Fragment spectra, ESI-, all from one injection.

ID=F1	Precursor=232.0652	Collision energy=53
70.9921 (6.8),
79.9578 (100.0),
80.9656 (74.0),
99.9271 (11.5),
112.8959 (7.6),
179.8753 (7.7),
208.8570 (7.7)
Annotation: Tentative formulas, best first: C9H14NO4S-, score 0.60. Top candidate: [M-H]- of C9H15NO4S. Retention 3.6 min.

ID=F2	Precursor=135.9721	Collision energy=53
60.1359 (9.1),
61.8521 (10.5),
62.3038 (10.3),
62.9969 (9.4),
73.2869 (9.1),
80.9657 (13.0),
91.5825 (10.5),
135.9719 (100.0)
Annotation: Likely inorganic or metal-containing ion. This scan alone may not settle the call. Confidence 0.78. Retention 3.7 min.

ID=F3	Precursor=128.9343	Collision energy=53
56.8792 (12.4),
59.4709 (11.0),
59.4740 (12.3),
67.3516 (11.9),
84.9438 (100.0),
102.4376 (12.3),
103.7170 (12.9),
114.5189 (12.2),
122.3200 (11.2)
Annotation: Likely inorganic or metal-containing ion. This scan alone may not settle the call. Confidence 0.78. Retention 3.7 min.

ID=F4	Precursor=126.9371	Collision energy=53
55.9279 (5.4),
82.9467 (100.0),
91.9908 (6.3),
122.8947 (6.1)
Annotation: Likely inorganic or metal-containing ion. Confidence 0.65. Retention 3.7 min.

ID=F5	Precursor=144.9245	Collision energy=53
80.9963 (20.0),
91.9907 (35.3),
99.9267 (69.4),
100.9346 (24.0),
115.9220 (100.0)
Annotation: Likely inorganic or metal-containing ion. Confidence 0.80. Retention 3.8 min.

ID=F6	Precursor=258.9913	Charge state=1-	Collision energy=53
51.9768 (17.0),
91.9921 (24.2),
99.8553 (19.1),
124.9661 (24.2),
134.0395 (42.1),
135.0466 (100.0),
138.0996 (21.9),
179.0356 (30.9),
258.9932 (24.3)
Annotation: The ion is C9H7O7S-. This scan alone may not settle the call. Retention 3.8 min.

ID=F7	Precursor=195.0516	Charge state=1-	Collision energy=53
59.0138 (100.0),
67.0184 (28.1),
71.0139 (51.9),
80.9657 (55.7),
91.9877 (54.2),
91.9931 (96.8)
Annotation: Best ion formula, uncertain: C6H11O7-. Another ion of the same compound would help confirm this. Some main peaks are unassigned, so the spectrum may be mixed. Retention 3.8 min.

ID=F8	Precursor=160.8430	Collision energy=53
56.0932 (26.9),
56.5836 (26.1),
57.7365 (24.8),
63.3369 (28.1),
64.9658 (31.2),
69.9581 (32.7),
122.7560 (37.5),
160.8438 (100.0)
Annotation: Likely inorganic or metal-containing ion. This scan alone may not settle the call. Confidence 0.77. Retention 3.9 min.

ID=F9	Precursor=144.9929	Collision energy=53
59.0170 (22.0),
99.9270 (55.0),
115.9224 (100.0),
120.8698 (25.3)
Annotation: Likely inorganic or metal-containing ion. Confidence 0.65. The spectrum may be mixed. Retention 4.0 min.

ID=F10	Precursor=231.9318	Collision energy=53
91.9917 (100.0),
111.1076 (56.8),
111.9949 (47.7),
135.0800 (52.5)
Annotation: Likely inorganic or metal-containing ion. This scan alone may not settle the call. Confidence 0.78. Retention 4.0 min.

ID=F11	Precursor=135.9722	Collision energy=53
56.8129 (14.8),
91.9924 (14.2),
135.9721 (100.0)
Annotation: Likely inorganic or metal-containing ion. This scan alone may not settle the call. Confidence 0.78. Retention 4.1 min.

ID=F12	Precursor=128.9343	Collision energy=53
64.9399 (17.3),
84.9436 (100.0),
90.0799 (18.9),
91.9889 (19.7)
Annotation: Likely inorganic or metal-containing ion. Confidence 0.65. Retention 4.1 min.

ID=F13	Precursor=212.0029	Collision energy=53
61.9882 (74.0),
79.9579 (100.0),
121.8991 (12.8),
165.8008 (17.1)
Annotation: Likely inorganic or metal-containing ion. Confidence 0.65. Retention 4.1 min.

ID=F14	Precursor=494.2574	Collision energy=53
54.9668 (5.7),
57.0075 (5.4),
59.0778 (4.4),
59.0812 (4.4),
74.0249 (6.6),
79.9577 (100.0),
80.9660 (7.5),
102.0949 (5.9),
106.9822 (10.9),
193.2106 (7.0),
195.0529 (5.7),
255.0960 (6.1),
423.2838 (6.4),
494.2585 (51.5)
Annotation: Best ion formula, uncertain: C26H40NO6S-. Another ion of the same compound would help confirm this. Confidence 0.78. Retention 4.2 min.
Peak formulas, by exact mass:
  74.0249 C2H4NO2-
  80.9660 HO3S-
  494.2585 precursor

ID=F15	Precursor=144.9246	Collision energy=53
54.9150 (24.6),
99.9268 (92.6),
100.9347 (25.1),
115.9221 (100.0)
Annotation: Likely inorganic or metal-containing ion. Confidence 0.80. The spectrum may be mixed. Retention 4.2 min.

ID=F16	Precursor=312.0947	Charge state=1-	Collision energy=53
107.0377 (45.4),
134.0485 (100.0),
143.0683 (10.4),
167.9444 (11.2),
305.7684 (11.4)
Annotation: Best ion formula, uncertain: C11H14N5O6-. Confidence 0.52. Retention 4.2 min.
Possible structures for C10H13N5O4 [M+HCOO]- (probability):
  Adenosine, Nc1ncnc2c1ncn2C1OC(CO)C(O)C1O 30%
  something else 70%
Peak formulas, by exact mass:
  107.0377 C6H5NO-•
  134.0485 C7H6N2O-•

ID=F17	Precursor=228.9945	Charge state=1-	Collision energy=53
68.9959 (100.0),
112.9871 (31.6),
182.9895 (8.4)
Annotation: Best ion formula, uncertain: C4H3F6O4-. Confidence 0.84. Retention 4.3 min.
Peak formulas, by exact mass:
  68.9959 CF3-
  182.9895 C3HF6O2- loss of CH2O2

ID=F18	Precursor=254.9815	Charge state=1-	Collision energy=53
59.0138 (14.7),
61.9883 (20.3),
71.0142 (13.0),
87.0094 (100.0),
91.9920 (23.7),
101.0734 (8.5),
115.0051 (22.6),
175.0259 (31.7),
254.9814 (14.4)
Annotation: Best ion formula, uncertain: C6H7O9S-. This scan alone may not settle the call. Confidence 0.82. Retention 4.3 min.
Peak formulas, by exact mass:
  59.0138 C2H3O2-
  71.0142 C3H3O2-
  87.0094 C3H3O3-
  175.0259 C6H7O6- loss of SO3
  254.9814 precursor

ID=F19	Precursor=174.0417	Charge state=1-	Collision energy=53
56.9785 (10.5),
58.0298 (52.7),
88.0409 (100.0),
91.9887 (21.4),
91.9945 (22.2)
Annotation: Losses from the precursor: C3H2O3 to 88.0409. Retention 4.3 min.

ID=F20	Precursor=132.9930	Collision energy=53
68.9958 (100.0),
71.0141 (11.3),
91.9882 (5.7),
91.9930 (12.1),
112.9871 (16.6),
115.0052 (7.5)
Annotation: No annotation. The spectrum may be mixed. Retention 4.4 min.

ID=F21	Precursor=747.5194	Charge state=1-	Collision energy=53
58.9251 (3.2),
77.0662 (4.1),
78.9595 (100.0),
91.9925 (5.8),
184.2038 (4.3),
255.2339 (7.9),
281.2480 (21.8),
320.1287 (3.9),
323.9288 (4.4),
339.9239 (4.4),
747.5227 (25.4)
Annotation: Probably PA 36:1, C39H75O8P, as [M+HCOO]-. This scan alone may not settle the call. Confidence 0.75. Retention 4.4 min.
Peak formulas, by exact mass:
  78.9595 O3P-
  255.2339 C16H31O2-
  281.2480 C18H33O2-
  747.5227 precursor

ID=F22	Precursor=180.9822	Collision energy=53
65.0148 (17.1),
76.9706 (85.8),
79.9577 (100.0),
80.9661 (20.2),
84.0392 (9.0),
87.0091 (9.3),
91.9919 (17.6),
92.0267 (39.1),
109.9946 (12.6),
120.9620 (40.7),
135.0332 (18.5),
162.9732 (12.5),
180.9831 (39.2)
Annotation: Likely inorganic or metal-containing ion. Confidence 0.80. Retention 4.4 min.

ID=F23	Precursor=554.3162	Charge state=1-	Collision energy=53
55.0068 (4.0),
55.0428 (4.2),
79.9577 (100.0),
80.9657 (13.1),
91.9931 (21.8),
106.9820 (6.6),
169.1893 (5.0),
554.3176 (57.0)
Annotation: Ion C29H48NO7S-, likely [M-H]- of C29H49NO7S; structure open. Class: Steroids and steroid derivatives. This scan alone may not settle the call. Confidence 0.85. Retention 4.5 min.
Peak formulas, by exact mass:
  80.9657 HO3S-
  554.3176 precursor

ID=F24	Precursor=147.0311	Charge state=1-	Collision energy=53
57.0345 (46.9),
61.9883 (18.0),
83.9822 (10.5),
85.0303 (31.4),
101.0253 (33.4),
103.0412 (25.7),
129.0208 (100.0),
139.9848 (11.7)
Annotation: Losses from the precursor: H2O to 129.0208, CO2 to 103.0412, CH2O2 to 101.0253. Retention 4.5 min.

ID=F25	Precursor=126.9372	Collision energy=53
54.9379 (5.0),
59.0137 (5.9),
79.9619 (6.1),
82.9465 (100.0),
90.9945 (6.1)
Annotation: Likely inorganic or metal-containing ion. Confidence 0.65. Retention 4.5 min.

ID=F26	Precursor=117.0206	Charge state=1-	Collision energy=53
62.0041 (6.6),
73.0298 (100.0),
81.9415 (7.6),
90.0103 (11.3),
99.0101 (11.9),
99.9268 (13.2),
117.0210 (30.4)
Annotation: Best ion formula, uncertain: C5HN4-. Another ion of the same compound would help confirm this. Retention 4.5 min.

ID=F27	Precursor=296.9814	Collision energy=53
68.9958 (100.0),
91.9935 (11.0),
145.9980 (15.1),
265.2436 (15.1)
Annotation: Best ion formula, uncertain: C5H4F6NaO6-. Another ion of the same compound would help confirm this. Confidence 0.87. Retention 4.6 min.

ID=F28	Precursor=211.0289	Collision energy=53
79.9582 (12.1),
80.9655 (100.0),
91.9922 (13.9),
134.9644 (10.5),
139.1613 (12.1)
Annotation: Likely inorganic or metal-containing ion. Confidence 0.65. Retention 4.6 min.

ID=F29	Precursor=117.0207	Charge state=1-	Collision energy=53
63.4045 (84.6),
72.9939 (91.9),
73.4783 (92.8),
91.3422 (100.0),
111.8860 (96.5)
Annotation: Best ion formula, uncertain: C5HN4-. Another ion of the same compound would help confirm this. Some main peaks are unassigned, so the spectrum may be mixed. Retention 4.6 min.

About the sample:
MS platform: Thermo Q Exactive Orbitrap
Sample metadata: run type: pooled QC; treatment group: Quality Control; chromatography: HILIC; Merck SeQuant ZIC-HILIC (150 x 2.1 mm, 5 µm); material: Duodenum; sample source: Quality Control
Study: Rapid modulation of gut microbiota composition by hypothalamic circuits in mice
